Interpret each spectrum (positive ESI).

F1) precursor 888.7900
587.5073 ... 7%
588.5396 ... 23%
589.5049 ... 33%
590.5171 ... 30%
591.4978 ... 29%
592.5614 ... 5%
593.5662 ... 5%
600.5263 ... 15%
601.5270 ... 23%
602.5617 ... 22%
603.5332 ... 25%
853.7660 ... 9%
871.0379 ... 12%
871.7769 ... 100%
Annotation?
The ion is C56H104NO6+. The selected precursor is its M+2 isotope peak. RT = 27.5 min

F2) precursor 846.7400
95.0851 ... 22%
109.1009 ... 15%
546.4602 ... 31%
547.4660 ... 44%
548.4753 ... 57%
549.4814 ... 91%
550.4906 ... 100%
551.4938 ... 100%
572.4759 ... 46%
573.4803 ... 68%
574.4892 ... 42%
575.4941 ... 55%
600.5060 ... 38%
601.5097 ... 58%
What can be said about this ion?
Tentative composition C53H98NO6+. The selected precursor is its M+2 isotope peak. RT = 26.8 min

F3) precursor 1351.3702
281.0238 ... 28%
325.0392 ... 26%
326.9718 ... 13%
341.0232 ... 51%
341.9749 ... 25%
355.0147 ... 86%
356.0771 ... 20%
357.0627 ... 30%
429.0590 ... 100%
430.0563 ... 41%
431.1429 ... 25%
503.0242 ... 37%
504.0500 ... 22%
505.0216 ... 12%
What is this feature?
Likely siloxane background ion. A better scan would help confirm this. Confidence 0.93. RT = 26.5 min

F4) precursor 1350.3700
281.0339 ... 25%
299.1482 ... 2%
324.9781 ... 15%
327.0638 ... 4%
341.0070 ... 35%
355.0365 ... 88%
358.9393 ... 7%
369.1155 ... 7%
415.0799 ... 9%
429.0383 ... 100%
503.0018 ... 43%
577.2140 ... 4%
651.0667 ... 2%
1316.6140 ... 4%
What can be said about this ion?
Likely siloxane background ion. A better scan would help confirm this. Confidence 0.93. RT = 26.3 min

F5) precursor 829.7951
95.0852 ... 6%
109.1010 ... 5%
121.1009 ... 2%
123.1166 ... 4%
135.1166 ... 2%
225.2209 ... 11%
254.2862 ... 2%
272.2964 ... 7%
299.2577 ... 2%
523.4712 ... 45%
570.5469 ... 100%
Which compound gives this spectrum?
Fragments with one fitting formula: 109.1010 C8H13+, 95.0852 C7H11+. Formula: undetermined. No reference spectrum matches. RT = 27.5 min

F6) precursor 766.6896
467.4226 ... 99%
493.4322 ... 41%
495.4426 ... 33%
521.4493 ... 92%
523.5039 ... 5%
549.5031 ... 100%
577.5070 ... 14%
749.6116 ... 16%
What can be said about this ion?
The ion is C47H92NO6+. Some main peaks are unassigned, so the spectrum may be mixed. RT = 26.5 min

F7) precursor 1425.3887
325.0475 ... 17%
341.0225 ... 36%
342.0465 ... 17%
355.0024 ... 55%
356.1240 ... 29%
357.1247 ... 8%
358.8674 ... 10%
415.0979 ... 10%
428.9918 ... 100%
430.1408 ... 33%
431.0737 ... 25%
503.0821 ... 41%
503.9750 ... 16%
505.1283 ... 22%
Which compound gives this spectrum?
Likely siloxane background ion. A better scan would help confirm this. Confidence 0.93. RT = 26.6 min

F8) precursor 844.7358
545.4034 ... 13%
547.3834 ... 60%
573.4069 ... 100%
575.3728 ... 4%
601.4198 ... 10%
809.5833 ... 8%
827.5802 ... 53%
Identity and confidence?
Tentative composition C53H98NO6+. Some main peaks are unassigned, so the spectrum may be mixed. RT = 26.6 min

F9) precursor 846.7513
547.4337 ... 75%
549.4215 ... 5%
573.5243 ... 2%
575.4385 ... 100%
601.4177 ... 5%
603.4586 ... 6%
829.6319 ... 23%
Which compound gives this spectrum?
Tentative composition C53H100NO6+. A better scan would help confirm this. Some main peaks are unassigned, so the spectrum may be mixed. RT = 27.1 min

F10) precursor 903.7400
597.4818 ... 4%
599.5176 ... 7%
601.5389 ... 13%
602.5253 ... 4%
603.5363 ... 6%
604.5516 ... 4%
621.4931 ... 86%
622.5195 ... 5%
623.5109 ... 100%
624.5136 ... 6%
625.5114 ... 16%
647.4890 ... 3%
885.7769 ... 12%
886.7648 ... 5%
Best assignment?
The ion is C57H100NaO6+. Another ion of the same compound would help confirm this. RT = 27.3 min

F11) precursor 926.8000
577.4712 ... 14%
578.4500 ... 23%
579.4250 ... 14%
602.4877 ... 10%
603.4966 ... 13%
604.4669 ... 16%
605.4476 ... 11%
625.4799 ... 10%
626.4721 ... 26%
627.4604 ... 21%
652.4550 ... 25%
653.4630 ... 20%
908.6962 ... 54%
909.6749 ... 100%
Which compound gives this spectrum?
Tentative composition C59H106NO6+. The selected precursor is its M+2 isotope peak. RT = 27.4 min

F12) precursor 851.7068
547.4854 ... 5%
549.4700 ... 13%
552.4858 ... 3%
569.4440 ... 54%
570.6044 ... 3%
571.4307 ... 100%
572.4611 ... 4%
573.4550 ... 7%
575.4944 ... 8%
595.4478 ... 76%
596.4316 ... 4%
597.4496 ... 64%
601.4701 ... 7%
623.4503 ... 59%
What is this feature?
The ion is C53H96NaO6+. A better scan would help confirm this. RT = 27.2 min

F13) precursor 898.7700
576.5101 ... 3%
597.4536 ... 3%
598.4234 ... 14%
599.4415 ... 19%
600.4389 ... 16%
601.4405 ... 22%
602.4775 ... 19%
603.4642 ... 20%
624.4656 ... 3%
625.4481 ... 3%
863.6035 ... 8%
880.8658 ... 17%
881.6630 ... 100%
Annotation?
Tentative composition C57H102NO6+. The selected precursor is its M+2 isotope peak. RT = 26.9 min

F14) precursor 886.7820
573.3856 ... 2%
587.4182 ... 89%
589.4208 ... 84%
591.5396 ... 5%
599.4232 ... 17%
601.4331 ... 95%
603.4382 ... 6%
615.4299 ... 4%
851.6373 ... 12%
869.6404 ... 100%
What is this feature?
Tentative composition C56H104NO6+. Some main peaks are unassigned, so the spectrum may be mixed. RT = 27.4 min

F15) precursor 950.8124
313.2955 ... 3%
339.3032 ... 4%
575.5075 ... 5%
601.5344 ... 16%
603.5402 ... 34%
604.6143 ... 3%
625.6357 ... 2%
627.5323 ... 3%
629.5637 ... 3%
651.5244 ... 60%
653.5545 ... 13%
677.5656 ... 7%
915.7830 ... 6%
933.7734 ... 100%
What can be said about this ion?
The ion is C61H108NO6+. RT = 27.5 min

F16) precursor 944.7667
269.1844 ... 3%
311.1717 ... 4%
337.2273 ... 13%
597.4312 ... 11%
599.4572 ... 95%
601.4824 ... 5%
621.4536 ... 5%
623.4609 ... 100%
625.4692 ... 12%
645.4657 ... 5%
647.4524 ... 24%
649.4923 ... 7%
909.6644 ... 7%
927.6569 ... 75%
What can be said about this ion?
Tentative composition C61H102NO6+. RT = 26.4 min

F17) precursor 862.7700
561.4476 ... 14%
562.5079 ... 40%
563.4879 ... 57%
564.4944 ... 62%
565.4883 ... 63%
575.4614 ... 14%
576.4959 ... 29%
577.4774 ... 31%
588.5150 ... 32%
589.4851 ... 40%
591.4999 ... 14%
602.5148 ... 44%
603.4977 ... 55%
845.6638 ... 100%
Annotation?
Tentative composition C54H102NO6+. The selected precursor is its M+2 isotope peak. RT = 27.4 min

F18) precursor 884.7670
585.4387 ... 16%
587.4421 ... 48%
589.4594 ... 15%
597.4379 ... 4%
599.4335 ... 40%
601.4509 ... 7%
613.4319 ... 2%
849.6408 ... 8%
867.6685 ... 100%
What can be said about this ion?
Tentative composition C56H102NO6+. A better scan would help confirm this. Some main peaks are unassigned, so the spectrum may be mixed. RT = 27.0 min

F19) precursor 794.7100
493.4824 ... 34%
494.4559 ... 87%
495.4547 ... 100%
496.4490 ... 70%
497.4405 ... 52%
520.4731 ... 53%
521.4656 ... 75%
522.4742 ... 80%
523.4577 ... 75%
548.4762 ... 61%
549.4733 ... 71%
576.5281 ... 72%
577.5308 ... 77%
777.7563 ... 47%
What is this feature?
Tentative composition C49H94NO6+. The selected precursor is its M+2 isotope peak. RT = 26.5 min

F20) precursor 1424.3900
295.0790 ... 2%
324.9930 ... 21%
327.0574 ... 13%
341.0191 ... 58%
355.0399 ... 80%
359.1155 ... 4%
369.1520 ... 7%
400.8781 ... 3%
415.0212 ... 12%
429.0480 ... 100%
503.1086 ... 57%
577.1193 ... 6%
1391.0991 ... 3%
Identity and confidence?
Likely siloxane background ion. A better scan would help confirm this. Confidence 0.93. RT = 26.6 min

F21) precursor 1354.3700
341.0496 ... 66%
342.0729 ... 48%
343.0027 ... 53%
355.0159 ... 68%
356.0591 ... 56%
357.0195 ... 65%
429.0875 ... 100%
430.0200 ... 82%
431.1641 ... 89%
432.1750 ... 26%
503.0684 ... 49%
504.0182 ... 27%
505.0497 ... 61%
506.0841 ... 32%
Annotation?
Likely siloxane background ion. A better scan would help confirm this. Confidence 0.93. RT = 26.4 min

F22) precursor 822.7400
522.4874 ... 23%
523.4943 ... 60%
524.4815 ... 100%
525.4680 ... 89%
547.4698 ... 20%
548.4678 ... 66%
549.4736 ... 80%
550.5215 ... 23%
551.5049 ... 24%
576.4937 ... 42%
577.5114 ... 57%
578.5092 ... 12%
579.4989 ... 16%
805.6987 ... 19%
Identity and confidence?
Tentative composition C51H98NO6+. The selected precursor is its M+2 isotope peak. Confidence 0.75. RT = 27.3 min

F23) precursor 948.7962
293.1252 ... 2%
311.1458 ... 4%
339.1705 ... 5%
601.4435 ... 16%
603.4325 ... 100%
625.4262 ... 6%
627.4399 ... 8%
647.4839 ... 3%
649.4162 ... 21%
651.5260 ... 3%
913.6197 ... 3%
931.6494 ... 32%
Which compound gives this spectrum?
Tentative composition C61H106NO6+. A better scan would help confirm this. Some main peaks are unassigned, so the spectrum may be mixed. RT = 27.3 min

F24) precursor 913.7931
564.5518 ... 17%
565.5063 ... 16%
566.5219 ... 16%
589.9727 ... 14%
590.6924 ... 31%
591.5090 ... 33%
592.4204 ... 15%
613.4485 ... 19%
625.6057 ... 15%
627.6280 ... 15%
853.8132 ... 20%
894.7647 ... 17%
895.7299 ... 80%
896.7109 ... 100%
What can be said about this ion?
Tentative composition C57H105N2O6+. Another ion of the same compound would help confirm this. RT = 27.2 min

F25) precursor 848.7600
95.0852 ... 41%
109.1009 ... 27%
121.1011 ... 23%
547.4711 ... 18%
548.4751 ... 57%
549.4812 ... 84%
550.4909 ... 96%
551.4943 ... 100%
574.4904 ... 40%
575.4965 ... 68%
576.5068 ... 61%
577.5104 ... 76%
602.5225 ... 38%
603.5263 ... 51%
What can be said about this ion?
The ion is C53H100NO6+. The selected precursor is its M+2 isotope peak. RT = 27.1 min

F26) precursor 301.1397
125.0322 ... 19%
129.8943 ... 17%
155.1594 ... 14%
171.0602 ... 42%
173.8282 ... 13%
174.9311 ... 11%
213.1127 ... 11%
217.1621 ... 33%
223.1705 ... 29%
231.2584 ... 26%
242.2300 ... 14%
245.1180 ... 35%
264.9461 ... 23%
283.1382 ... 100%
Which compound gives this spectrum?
Tentative composition C16H22NaO4+. A better scan would help confirm this. RT = 26.5 min

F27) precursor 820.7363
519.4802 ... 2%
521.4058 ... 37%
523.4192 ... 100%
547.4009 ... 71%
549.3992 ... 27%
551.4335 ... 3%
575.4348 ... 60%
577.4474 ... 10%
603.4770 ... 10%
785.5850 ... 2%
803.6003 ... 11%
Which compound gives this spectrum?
The ion is C51H98NO6+. A better scan would help confirm this. Some main peaks are unassigned, so the spectrum may be mixed. RT = 27.2 min

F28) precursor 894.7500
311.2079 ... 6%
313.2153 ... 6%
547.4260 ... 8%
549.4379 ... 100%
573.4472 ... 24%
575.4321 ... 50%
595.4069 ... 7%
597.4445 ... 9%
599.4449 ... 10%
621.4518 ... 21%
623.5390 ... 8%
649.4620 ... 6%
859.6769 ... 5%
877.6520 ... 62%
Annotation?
Tentative composition C57H100NO6+. Class: Glycerolipids. Confidence 0.76. RT = 26.8 min.
Fragment ions: m/z 623.5390 C42H71O3+ | m/z 575.4321 C35H59O6+ | m/z 549.4379 C33H59NO5+• | m/z 313.2153 C21H29O2+

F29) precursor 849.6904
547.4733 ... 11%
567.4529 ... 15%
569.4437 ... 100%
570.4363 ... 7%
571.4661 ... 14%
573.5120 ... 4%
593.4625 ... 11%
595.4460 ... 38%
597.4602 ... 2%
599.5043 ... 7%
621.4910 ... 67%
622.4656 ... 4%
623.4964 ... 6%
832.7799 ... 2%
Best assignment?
The ion is C53H94NaO6+. A better scan would help confirm this. RT = 26.7 min

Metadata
Species: Homo sapiens
MS platform: LTQ Velos ETD
Study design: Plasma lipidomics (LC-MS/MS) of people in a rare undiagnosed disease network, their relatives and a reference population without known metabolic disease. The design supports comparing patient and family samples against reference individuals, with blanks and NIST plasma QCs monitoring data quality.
Method: LC-MS/MS lipidomics positive mode
Clinical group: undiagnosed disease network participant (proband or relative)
Material: blood plasma
Title: Undiagnosed Disease Network Study Results, Plasma lipidomics and metabolomics
Keywords: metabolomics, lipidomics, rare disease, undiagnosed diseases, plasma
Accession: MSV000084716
